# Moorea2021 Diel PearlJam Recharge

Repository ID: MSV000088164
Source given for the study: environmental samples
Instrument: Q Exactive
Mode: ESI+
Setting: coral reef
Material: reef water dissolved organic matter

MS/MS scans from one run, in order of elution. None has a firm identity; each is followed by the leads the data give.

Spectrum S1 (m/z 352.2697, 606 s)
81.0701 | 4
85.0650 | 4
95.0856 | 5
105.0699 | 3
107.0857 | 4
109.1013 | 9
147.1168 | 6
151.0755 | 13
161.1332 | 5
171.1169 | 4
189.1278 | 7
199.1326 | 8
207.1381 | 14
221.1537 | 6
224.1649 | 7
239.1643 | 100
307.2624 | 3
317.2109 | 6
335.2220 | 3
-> Ion formula probably C17H38NO6+. This ion alone may not settle the call.
Assigned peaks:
- 239.1643: C14H23O3+ loss of C3H15NO3
- 221.1537: C14H21O2+ loss of C3H17NO4
- 189.1278: C13H17O+ loss of C4H21NO5
- 161.1332: C12H17+ loss of C5H21NO6
- 151.0755: C9H11O2+
- 147.1168: C11H15+
- 109.1013: C8H13+
- 95.0856: C7H11+
- 85.0650: C5H9O+

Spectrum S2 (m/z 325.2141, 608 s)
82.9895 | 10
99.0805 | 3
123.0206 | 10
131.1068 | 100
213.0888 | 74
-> Ion formula probably C15H34O5P+.
Assigned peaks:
- 213.0888: C7H18O5P+ loss of C8H16
- 131.1068: C7H15O2+ loss of C8H19O3P
- 123.0206: C3H8O3P+
- 82.9895: H4O3P+

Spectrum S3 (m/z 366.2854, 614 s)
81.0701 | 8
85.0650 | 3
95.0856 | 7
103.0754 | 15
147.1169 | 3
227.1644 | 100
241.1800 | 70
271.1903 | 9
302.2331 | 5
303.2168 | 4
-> Ion formula probably C18H40NO6+. This ion alone may not settle the call. Some main peaks are unassigned, so the spectrum may be mixed.

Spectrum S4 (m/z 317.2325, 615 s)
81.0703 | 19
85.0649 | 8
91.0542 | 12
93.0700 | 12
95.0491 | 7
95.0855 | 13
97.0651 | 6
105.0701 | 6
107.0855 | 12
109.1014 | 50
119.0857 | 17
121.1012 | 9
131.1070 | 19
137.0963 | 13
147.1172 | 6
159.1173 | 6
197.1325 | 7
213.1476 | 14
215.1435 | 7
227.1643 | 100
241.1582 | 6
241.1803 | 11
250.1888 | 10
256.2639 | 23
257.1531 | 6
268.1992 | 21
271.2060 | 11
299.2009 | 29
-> Ion formula probably C17H33O5+.
Assigned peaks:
- 241.1803: C14H25O3+ loss of C3H8O2
- 227.1643: C13H23O3+ loss of C4H10O2
- 215.1435: C15H19O+ loss of C2H14O4
- 159.1173: C12H15+ loss of C5H18O5
- 147.1172: C11H15+ loss of C6H18O5
- 137.0963: C9H13O+ loss of C8H20O4
- 131.1070: C7H15O2+ loss of C10H18O3
- 121.1012: C9H13+ loss of C8H20O5
- 119.0857: C9H11+ loss of C8H22O5
- 109.1014: C8H13+
- 107.0855: C8H11+
- 105.0701: C8H9+
- 97.0651: C6H9O+
- 95.0855: C7H11+
- 95.0491: C6H7O+
- 93.0700: C7H9+
- 91.0542: C7H7+
- 85.0649: C5H9O+
- 81.0703: C6H9+

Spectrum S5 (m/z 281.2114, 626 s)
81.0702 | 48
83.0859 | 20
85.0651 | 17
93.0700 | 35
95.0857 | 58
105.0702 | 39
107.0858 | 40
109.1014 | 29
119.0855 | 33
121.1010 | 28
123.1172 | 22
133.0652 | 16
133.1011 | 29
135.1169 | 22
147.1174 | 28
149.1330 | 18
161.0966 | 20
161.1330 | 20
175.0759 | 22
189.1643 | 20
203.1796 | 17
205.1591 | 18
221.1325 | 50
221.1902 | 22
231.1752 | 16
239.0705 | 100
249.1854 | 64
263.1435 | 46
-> The ion is C17H29O3+.
Assigned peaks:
- 249.1854: C16H25O2+ loss of CH4O
- 231.1752: C16H23O+ loss of CH6O2
- 221.1902: C15H25O+ loss of C2H4O2
- 205.1591: C14H21O+ loss of C3H8O2
- 203.1796: C15H23+ loss of C2H6O3
- 189.1643: C14H21+ loss of C3H8O3
- 161.1330: C12H17+ loss of C5H12O3
- 149.1330: C11H17+ loss of C6H12O3
- 147.1174: C11H15+ loss of C6H14O3
- 135.1169: C10H15+ loss of C7H14O3
- 133.1011: C10H13+ loss of C7H16O3
- 133.0652: C9H9O+ loss of C8H20O2
- 123.1172: C9H15+ loss of C8H14O3
- 121.1010: C9H13+ loss of C8H16O3
- 119.0855: C9H11+ loss of C8H18O3
- 109.1014: C8H13+ loss of C9H16O3
- 107.0858: C8H11+ loss of C9H18O3
- 105.0702: C8H9+ loss of C9H20O3
- 95.0857: C7H11+ loss of C10H18O3
- 93.0700: C7H9+ loss of C10H20O3
- 85.0651: C5H9O+ loss of C12H20O2
- 83.0859: C6H11+ loss of C11H18O3
- 81.0702: C6H9+

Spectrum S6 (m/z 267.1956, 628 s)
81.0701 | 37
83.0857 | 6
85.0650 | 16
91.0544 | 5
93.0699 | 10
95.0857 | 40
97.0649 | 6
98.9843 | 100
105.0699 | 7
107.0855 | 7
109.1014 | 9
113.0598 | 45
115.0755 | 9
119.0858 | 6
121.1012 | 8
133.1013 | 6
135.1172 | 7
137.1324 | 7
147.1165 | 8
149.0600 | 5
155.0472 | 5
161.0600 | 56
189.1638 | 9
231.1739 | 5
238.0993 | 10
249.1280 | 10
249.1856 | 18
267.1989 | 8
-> The ion is C16H27O3+.

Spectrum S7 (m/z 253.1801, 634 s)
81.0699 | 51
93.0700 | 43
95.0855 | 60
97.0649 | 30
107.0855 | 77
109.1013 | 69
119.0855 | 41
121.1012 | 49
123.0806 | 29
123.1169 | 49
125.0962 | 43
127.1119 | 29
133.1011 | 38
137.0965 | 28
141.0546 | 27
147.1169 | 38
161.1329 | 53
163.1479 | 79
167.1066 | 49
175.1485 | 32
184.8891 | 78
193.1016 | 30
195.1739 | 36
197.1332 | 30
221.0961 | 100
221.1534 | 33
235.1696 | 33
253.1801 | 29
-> The ion is C15H25O3+.
Assigned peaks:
- 253.1801: precursor
- 235.1696: C15H23O2+ loss of H2O
- 221.1534: C14H21O2+ loss of CH4O
- 195.1739: C13H23O+ loss of C2H2O2
- 175.1485: C13H19+ loss of C2H6O3
- 167.1066: C10H15O2+ loss of C5H10O
- 163.1479: C12H19+ loss of C3H6O3
- 161.1329: C12H17+ loss of C3H8O3
- 147.1169: C11H15+ loss of C4H10O3
- 141.0546: C7H9O3+ loss of C8H16
- 137.0965: C9H13O+ loss of C6H12O2
- 133.1011: C10H13+ loss of C5H12O3
- 127.1119: C8H15O+ loss of C7H10O2
- 125.0962: C8H13O+ loss of C7H12O2
- 123.1169: C9H15+ loss of C6H10O3
- 123.0806: C8H11O+ loss of C7H14O2
- 121.1012: C9H13+ loss of C6H12O3
- 119.0855: C9H11+ loss of C6H14O3
- 109.1013: C8H13+ loss of C7H12O3
- 107.0855: C8H11+ loss of C7H14O3
- 97.0649: C6H9O+ loss of C9H16O2
- 95.0855: C7H11+ loss of C8H14O3
- 93.0700: C7H9+ loss of C8H16O3
- 81.0699: C6H9+ loss of C9H16O3

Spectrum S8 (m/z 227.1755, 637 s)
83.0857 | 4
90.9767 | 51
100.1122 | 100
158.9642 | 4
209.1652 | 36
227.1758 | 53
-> Tentatively 1,8-diazacyclotetradecane-2,7-dione, O=C1CCCCC(=O)NCCCCCCN1 (C12H22N2O2, [M+H]+).
Assigned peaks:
- 227.1758: precursor
- 209.1652: C12H21N2O+ loss of H2O
- 100.1122: C6H14N+ loss of C6H9NO2
- 83.0857: C6H11+ loss of C6H12N2O2
Ranked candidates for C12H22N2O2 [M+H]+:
- 1,8-diazacyclotetradecane-2,7-dione, O=C1CCCCC(=O)NCCCCCCN1 (65%)
- something else (35%)
